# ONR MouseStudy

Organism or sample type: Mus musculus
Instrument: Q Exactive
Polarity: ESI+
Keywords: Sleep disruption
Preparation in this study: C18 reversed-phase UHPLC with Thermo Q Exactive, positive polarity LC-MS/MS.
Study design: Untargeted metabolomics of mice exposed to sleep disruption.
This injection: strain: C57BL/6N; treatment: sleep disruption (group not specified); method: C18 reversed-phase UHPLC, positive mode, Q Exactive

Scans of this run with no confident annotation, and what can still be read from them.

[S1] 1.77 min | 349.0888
(85.0284, 7) [C4H5O2+]; (97.0284, 6) [C5H5O2+]; (107.0493, 5) [C7H7O+]; (111.0440, 2) [C6H7O2+]; (121.0648, 2) [C8H9O+]; (123.0437, 2) [C7H7O2+]; (137.0600, 9) [C8H9O2+]; (138.0631, 6); (147.0440, 6) [C9H7O2+]; (149.0597, 5) [C9H9O2+]; (151.0387, 4) [C8H7O3+ loss of C7H11NaO5]; (153.0911, 5) [C9H13O2+ loss of C6H5NaO6]; (171.1016, 6) [C9H15O3+ loss of C6H3NaO5]; (185.0424, 6) [C6H10NaO5+ loss of C9H8O3]; (187.0365, 10) [C9H8NaO3+ loss of C6H10O5]; (219.0633, 6) [C10H12NaO4+ loss of C5H6O4]; (300.0946, 3); (349.0896, 100) [C15H18NaO8+ precursor]
[M+Na]+ of C15H18O8; a weak lead is O=C(O)C=Cc1ccc(OC2OC(CO)C(O)C(O)C2O)cc1 or something close to it. Estimated probability 0.63.
Ranked candidates for C15H18O8 [M+Na]+: O=C(O)C=Cc1ccc(OC2OC(CO)C(O)C(O)C2O)cc1, p=63% | Coumaroyl Hexoside, O=C(C=Cc1ccc(O)cc1)OC1OC(CO)C(O)C(O)C1O, p=5% | O=C(O)C=Cc1ccccc1OC1OC(CO)C(O)C(O)C1O, p=3% | O=C(C=Cc1ccc(O)cc1)OC1C(O)C(O)C(O)C(O)C1O, p=3% | something else, p=26%

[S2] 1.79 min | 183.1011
(72.9374, 17); (91.0542, 16) [C7H7+ loss of C3H8O3]; (95.0491, 16) [C6H7O+ loss of C4H8O2]; (95.0856, 13) [C7H11+ loss of C3H4O3]; (109.0648, 18) [C7H9O+ loss of C3H6O2]; (113.9637, 100); (119.0855, 29) [C9H11+ loss of CH2O2 + H2O]; (123.0442, 14) [C7H7O2+ loss of C3H8O]; (123.0804, 32) [C8H11O+ loss of C2H4O2]; (131.9742, 38); (137.0598, 13) [C8H9O2+ loss of C2H6O]; (137.0960, 25) [C9H13O+ loss of CH2O2]; (141.0545, 13) [C7H9O3+ loss of C3H6]; (141.9586, 21); (154.0624, 46) [C8H10O3+•]; (159.9692, 23); (165.0910, 22) [C10H13O2+ loss of H2O]; (183.1016, 22) [C10H15O3+ precursor]
C10H15O3+; most likely C10H14O3 as [M+H]+. No structure assigned. A better scan would help confirm this. Estimated probability 0.79.

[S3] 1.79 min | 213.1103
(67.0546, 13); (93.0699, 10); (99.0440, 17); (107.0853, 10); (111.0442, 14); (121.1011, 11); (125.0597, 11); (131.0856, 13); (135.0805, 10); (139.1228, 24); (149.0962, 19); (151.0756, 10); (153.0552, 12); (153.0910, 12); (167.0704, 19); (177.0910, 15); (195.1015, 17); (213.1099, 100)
Low-mass fragments fit 153.0552 C8H9O3+, 139.1228 C8H15N2+, 121.1011 C9H13+, 107.0853 C8H11+, 93.0699 C7H9+.

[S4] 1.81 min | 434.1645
(69.0339, 4) [C4H5O+]; (73.0287, 9) [C3H5O2+]; (85.0285, 16) [C4H5O2+]; (97.0284, 12) [C5H5O2+]; (99.0440, 2); (103.0389, 6) [C4H7O3+]; (105.0335, 7) [C7H5O+]; (109.0283, 3); (115.0390, 7) [C5H7O3+]; (127.0389, 100) [C6H7O3+]; (128.0422, 9); (133.0495, 6) [C5H9O4+]; (145.0495, 9) [C6H9O4+]; (147.0437, 4) [C9H7O2+]; (153.0181, 2); (205.0476, 4); (267.0860, 7) [C13H15O6+ loss of C5H13NO5]; (273.0756, 13) [C15H13O5+ loss of C3H15NO6]
Tentative composition C18H28NO11+. Estimated probability 0.80.

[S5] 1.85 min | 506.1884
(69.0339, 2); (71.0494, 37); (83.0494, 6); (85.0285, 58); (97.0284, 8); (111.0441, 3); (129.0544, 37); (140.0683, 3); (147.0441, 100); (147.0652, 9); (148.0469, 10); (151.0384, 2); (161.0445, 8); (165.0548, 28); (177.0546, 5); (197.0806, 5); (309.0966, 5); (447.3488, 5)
Low-mass fragments fit 85.0285 C4H5O2+, 83.0494 C5H7O+, 71.0494 C4H7O+. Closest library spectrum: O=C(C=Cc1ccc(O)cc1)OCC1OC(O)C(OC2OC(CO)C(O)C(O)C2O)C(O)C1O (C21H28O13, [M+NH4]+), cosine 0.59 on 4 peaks; too weak to name it.

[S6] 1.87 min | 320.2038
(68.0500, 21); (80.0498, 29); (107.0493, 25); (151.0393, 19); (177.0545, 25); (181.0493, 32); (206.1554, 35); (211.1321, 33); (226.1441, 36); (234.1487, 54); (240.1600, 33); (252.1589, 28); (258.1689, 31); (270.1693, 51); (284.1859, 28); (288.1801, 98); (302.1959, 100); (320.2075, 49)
Low-mass fragments fit 107.0493 C7H7O+, 80.0498 C5H6N+, 68.0500 C4H6N+.

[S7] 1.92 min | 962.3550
(57.0340, 8) [C3H5O+]; (71.0495, 52) [C4H7O+]; (75.0444, 4) [C3H7O2+]; (83.0491, 15) [C5H7O+]; (85.0285, 100) [C4H5O2+]; (97.0285, 4); (111.0441, 9) [C6H7O2+]; (127.0391, 8) [C6H7O3+]; (129.0546, 82) [C6H9O3+]; (145.0494, 4) [C6H9O4+]; (147.0440, 43) [C9H7O2+]; (147.0648, 23) [C6H11O4+]; (165.0548, 55) [C9H9O3+]; (219.0181, 3); (275.0916, 4) [C15H15O5+]; (293.1014, 8) [C15H17O6+]; (309.1168, 4) [C12H21O9+]; (447.3479, 3)
C35H64NO29+; most likely C35H60O29 as [M+NH4]+. No structure assigned. Estimated probability 0.75.
Ranked candidates for C35H60O29 [M+NH4]+: CC1OC(O)C(O)C(O)C1OC1OCC(OC2OC(CO)C(OC3OC(CO)C(OC4OC(CO)C(OC5OC(CO)C(O)C(O)C5O)C(O)C4O)C(O)C3O)C(O)C2O)C(O)C1O, p=19% | CC1OC(OC2C(OC3C(OCC4OC(O)C(O)C(O)C4O)OCC(O)C3O)OC(CO)C(O)C2OC2OC(CO)C(O)C(O)C2OC2OC(CO)C(O)C(O)C2O)C(O)C(O)C1O, p=3% | CC1OC(OC2C(CO)OC(OC3C(OC4C(CO)OC(O)C(O)C4O)OC(CO)C(O)C3OC3OC(CO)C(O)C(OC4OCC(O)C(O)C4O)C3O)C(O)C2O)C(O)C(O)C1O, p=3% | something else, p=75%

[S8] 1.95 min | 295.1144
(79.0544, 6) [C6H7+]; (81.0701, 6) [C6H9+]; (85.0284, 9) [C4H5O2+]; (95.0856, 8) [C7H11+]; (96.0444, 14); (97.0284, 10) [C5H5O2+ loss of C8H15NaO4]; (107.0492, 8) [C7H7O+ loss of C6H13NaO5]; (137.0597, 6) [C8H9O2+ loss of C5H11NaO4]; (159.1020, 7) [C8H15O3+ loss of C5H5NaO3]; (161.0964, 6) [C11H13O+ loss of C2H7NaO5]; (197.1171, 6) [C11H17O3+ loss of C2H3NaO3]; (220.0714, 10) [C10H13NaO4+•]; (243.1225, 36) [C12H19O5+ loss of CHNaO]; (255.0539, 6); (261.1327, 7); (273.0648, 7); (277.1049, 9) [C13H18NaO5+ loss of H2O]; (295.1148, 100) [C13H20NaO6+ precursor]
Tentative composition C13H20NaO6+. Estimated probability 0.59.

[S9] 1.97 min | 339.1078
(71.0495, 4) [C4H7O+]; (81.0337, 14) [C5H5O+]; (81.0701, 6) [C6H9+]; (85.0287, 6) [C4H5O2+]; (91.0541, 4); (97.0286, 4); (99.0806, 10) [C6H11O+]; (109.0285, 9) [C6H5O2+]; (127.0755, 12) [C7H11O2+]; (137.0596, 5) [C8H9O2+]; (145.0284, 34) [C9H5O2+ loss of C7H14O6]; (147.0434, 6) [C9H7O2+ loss of C7H12O6]; (149.0597, 4) [C9H9O2+ loss of C7H10O6]; (177.0546, 100) [C10H9O3+ loss of C6H10O5]; (178.0582, 12); (195.0650, 4) [C10H11O4+ loss of C6H8O4]; (321.0968, 11) [C16H17O7+ loss of H2O]; (339.1050, 9) [C16H19O8+ precursor]
[M+H-H2O]+ of C16H20O9; a weak lead is HY-N2723, COc1cc(C=CC(=O)OCC2OC(O)C(O)C(O)C2O)ccc1O or something close to it. Likely class: Cinnamic acids and derivatives. Estimated probability 0.50.
Ranked candidates for C16H20O9 [M+H-H2O]+: HY-N2723, COc1cc(C=CC(=O)OCC2OC(O)C(O)C(O)C2O)ccc1O, p=19% | Feruloyl Hexoside, COc1cc(C=CC(=O)OC2OC(CO)C(O)C(O)C2O)ccc1O, p=14% | something else, p=67%

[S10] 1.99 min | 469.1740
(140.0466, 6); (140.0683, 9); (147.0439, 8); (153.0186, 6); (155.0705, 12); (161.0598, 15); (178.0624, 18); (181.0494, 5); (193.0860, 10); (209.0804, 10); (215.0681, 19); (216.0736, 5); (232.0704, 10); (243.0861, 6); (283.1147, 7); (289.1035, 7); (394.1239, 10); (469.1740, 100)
Low-mass fragments fit 155.0705 C8H11O3+.

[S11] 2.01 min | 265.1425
(85.0285, 28) [C4H5O2+ loss of C11H16O2]; (95.0491, 24) [C6H7O+ loss of C9H14O3]; (119.0856, 27) [C9H11+ loss of C6H10O4]; (121.0648, 26) [C8H9O+ loss of C7H12O3]; (135.0805, 36) [C9H11O+ loss of C6H10O3]; (153.0185, 31) [C7H5O4+ loss of C8H16]; (161.0960, 24) [C11H13O+ loss of C4H8O3]; (164.0705, 33); (165.0908, 28) [C10H13O2+ loss of C5H8O2]; (175.0752, 47) [C11H11O2+ loss of C4H10O2]; (182.0810, 93); (199.0644, 34); (203.1060, 28) [C13H15O2+ loss of C2H6O2]; (217.0740, 26); (219.1016, 42) [C13H15O3+ loss of C2H6O]; (243.0534, 100); (261.0638, 40); (265.1418, 32) [C15H21O4+ precursor]
Composition C15H21O4+; not identified further. Estimated probability 0.98.
Ranked candidates for C15H20O4 [M+H]+: 6-hydroxy-4-oxopseudoguai-2(3)-en-12,8-olide, CC1CC2OC(=O)C(C)C2C(O)C2(C)C(=O)C=CC12, p=11% | 11,13-Dehydroeriolin, C=C1C(=O)OC2CC3(C)OC3CCC3(C)OC3CC12, p=4% | something else, p=85%

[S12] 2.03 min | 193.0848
(58.0656, 8); (65.0390, 6) [C5H5+ loss of C6H8O3]; (91.0543, 5) [C7H7+ loss of C4H6O3]; (93.0335, 12) [C6H5O+ loss of C5H8O2]; (105.0699, 10) [C8H9+ loss of C3H4O3]; (111.0441, 37) [C6H7O2+ loss of C5H6O]; (119.0855, 6) [C9H11+ loss of C2H2O3]; (125.0597, 66) [C7H9O2+ loss of C4H4O]; (133.0648, 15) [C9H9O+ loss of C2H4O2]; (133.1013, 5); (135.0440, 27) [C8H7O2+ loss of C3H6O]; (147.0804, 15) [C10H11O+ loss of CH2O2]; (151.0756, 7) [C9H11O2+ loss of C2H2O]; (153.0546, 100) [C8H9O3+ loss of C3H4]; (161.0598, 8) [C10H9O2+ loss of CH4O]; (165.0544, 4); (175.0753, 17) [C11H11O2+ loss of H2O]; (193.0851, 35) [C11H13O3+ precursor]
Tentative composition C11H13O3+. A better scan would help confirm this. Estimated probability 0.79.

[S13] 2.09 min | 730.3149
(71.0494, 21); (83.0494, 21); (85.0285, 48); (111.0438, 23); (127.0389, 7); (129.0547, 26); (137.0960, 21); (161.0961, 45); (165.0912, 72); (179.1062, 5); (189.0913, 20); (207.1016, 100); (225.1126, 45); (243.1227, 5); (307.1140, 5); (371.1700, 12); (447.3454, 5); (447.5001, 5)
Low-mass fragments fit 85.0285 C4H5O2+, 83.0494 C5H7O+, 71.0494 C4H7O+.

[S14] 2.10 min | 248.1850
(60.0448, 5) [C2H6NO+ loss of C10H20O3]; (95.0855, 3); (124.0868, 3); (126.1277, 4); (131.0854, 2); (139.1116, 4); (149.0962, 2); (154.1227, 15) [C9H16NO+ loss of C3H10O3]; (155.1264, 2); (159.0806, 2); (172.1332, 100) [C9H18NO2+ loss of C3H8O2]; (173.1367, 11); (177.0910, 7); (180.1380, 3); (195.1018, 4); (198.1490, 5) [C11H20NO2+ loss of CH6O2]; (212.1647, 4); (213.1120, 4)
C12H26NO4+; most likely C12H25NO4 as [M+H]+. No structure assigned. Estimated probability 0.81.

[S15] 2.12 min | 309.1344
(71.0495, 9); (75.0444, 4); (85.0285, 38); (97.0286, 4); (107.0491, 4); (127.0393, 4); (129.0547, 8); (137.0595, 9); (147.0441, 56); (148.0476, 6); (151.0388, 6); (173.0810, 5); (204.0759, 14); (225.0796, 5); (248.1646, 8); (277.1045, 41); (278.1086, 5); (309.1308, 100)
Low-mass fragments fit 127.0393 C6H7O3+, 97.0286 C5H5O2+, 85.0285 C4H5O2+, 75.0444 C3H7O2+, 71.0495 C4H7O+.
